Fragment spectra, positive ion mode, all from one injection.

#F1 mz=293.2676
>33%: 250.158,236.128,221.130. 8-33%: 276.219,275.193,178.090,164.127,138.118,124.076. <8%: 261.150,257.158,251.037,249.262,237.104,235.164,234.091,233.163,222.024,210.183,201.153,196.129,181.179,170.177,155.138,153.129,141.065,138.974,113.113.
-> The ion is C17H33N4+. This scan alone may not settle the call. Some main peaks are unassigned, so the spectrum may be mixed. Elutes at 28.9 min.

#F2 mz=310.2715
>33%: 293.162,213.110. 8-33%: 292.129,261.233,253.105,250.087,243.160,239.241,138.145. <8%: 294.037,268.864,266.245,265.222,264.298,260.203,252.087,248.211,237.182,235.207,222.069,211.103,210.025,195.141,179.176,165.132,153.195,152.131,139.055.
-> Best ion formula, uncertain: C19H36NO2+. Some main peaks are unassigned, so the spectrum may be mixed. Elutes at 28.4 min.

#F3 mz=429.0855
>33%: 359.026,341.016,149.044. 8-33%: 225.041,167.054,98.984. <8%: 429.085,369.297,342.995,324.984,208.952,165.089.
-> Likely siloxane background ion. Confidence 0.95. Elutes at 27.9 min.

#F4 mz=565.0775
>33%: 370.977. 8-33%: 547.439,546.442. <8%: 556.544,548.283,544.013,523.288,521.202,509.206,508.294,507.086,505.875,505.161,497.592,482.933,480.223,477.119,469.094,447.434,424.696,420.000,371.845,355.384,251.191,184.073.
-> Best ion formula, uncertain: C16H27N2O16P2+. This scan alone may not settle the call. Confidence 0.70. Elutes at 28.1 min.
Possible structures for C16H26N2O16P2 [M+H]+ (probability): dTDP-D-glucose, Cc1cn(C2CC(O)C(COP(=O)(O)OP(=O)(O)OC3OC(CO)C(O)C(O)C3O)O2)c(=O)[nH]c1=O, p=0.23; not listed, p=0.77
Annotated peaks: 370.977 C13H8O11P+

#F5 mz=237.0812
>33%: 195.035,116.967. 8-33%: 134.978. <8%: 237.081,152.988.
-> Reads as calcium adduct ion (CaC8H21O3S+). Confidence 0.93. Elutes at 27.9 min.

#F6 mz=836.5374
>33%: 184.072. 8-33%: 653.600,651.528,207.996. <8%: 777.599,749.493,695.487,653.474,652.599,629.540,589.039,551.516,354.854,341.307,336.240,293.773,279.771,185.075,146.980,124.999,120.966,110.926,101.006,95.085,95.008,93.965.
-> Tentatively CCCc1oc(CCCCCCCCC(=O)OCC(COP(=O)([O-])OCC[N+](C)(C)C)OC(=O)CCCC=CCC=CCC=CCC=CCCCCCO)c(C)c1C or a related isomer (C46H78NO10P, [M+H]+). Likely class: Glycerophospholipids. Confidence 0.51. Elutes at 28.2 min.
Annotated peaks: 184.072 C5H15NO4P+

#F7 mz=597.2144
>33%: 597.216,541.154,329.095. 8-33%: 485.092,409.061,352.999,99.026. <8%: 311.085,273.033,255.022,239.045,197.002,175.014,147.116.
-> Mass differences fit C4H8 to 541.154. Small ions: 147.116 C11H15+. Elutes at 27.6 min.

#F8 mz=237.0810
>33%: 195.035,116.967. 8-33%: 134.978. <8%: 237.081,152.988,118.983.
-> Reads as calcium adduct ion (CaC8H21O3S+). Confidence 0.93. Elutes at 29.1 min.

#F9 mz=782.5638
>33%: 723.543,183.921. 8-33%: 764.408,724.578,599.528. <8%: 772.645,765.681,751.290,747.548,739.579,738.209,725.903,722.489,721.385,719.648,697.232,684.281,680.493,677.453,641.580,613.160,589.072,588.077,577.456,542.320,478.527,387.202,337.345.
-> Best ion formula, uncertain: C44H81NO8P+. Some main peaks are unassigned, so the spectrum may be mixed. Elutes at 28.0 min.

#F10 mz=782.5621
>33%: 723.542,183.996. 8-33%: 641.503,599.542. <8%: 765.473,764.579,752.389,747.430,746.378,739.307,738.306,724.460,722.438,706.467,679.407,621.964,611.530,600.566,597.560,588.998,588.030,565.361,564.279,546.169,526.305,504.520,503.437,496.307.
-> Best ion formula, uncertain: C44H81NO8P+. Elutes at 29.3 min.

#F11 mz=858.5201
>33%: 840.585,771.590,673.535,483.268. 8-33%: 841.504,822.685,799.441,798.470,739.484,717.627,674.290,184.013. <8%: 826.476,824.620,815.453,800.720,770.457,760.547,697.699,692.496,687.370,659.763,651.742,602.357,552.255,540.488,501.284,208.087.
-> Best ion formula, uncertain: C46H78NNaO10P+. Another ion of the same compound would help confirm this. Elutes at 28.9 min.

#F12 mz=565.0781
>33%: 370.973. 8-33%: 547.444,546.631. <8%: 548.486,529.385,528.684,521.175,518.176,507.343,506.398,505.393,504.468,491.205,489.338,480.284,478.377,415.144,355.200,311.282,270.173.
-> Tentatively dTDP-D-glucose, Cc1cn(C2CC(O)C(COP(=O)(O)OP(=O)(O)OC3OC(CO)C(O)C(O)C3O)O2)c(=O)[nH]c1=O or a related isomer (C16H26N2O16P2, [M+H]+). Confidence 0.57. Elutes at 29.1 min.
Possible structures for C16H26N2O16P2 [M+H]+ (probability): dTDP-D-glucose, Cc1cn(C2CC(O)C(COP(=O)(O)OP(=O)(O)OC3OC(CO)C(O)C(O)C3O)O2)c(=O)[nH]c1=O, p=0.34; not listed, p=0.66
Annotated peaks: 370.973 C8H8N2O13P+

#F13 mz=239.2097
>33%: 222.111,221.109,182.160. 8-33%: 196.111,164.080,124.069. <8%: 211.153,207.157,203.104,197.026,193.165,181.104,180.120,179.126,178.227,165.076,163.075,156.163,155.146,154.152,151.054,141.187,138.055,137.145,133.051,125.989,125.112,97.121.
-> The ion is C14H27N2O+. This scan alone may not settle the call. Some main peaks are unassigned, so the spectrum may be mixed. Elutes at 28.9 min.

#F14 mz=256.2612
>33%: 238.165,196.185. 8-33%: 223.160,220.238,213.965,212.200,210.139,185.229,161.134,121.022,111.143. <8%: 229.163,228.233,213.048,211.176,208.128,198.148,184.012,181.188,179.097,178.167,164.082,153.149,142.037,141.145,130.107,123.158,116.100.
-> Best ion formula, uncertain: C16H34NO+. Some main peaks are unassigned, so the spectrum may be mixed. Elutes at 28.7 min.

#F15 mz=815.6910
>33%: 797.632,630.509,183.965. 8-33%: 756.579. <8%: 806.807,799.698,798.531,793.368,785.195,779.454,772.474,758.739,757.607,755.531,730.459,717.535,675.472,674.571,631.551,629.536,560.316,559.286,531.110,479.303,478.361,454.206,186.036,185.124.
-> Best ion formula, uncertain: C47H96N2O6P+. This scan alone may not settle the call. Elutes at 27.9 min.

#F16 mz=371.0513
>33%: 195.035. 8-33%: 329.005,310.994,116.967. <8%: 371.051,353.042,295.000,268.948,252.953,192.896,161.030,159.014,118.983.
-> Likely metal adduct ion. Confidence 0.78. Elutes at 28.3 min.

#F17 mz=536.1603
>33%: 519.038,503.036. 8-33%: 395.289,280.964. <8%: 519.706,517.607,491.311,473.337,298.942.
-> Likely siloxane background ion. This scan alone may not settle the call. Confidence 0.93. Elutes at 28.4 min.

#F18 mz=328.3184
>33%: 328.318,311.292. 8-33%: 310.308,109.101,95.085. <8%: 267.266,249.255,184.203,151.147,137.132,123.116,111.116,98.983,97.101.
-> [M+H]+ of C20H41NO2; probably NAE 18:0, CCCCCCCCCCCCCCCCCC(=O)NCCO or a near isomer. Likely class: Organonitrogen compounds. Confidence 0.70. Elutes at 27.3 min.
Possible structures for C20H41NO2 [M+H]+ (probability): NAE 18:0, CCCCCCCCCCCCCCCCCC(=O)NCCO, p=0.70; not listed, p=0.30
Annotated peaks: 95.085 C7H11+; 97.101 C7H13+; 109.101 C8H13+; 123.116 C9H15+; 267.266 C18H35O+; 310.308 C20H40NO+; 311.292 C20H39O2+; 328.318 C20H42NO2+ precursor

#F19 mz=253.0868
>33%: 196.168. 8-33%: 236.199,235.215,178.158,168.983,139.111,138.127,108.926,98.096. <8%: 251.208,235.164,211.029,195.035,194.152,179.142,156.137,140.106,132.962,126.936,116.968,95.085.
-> Small ions: 139.111 C9H15O+. Elutes at 28.3 min.

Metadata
Organism: Mus musculus
Study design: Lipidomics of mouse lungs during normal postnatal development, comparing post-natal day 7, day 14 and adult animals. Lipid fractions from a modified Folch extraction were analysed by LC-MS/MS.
Material: lung
Strain: C57BL/6J
Method: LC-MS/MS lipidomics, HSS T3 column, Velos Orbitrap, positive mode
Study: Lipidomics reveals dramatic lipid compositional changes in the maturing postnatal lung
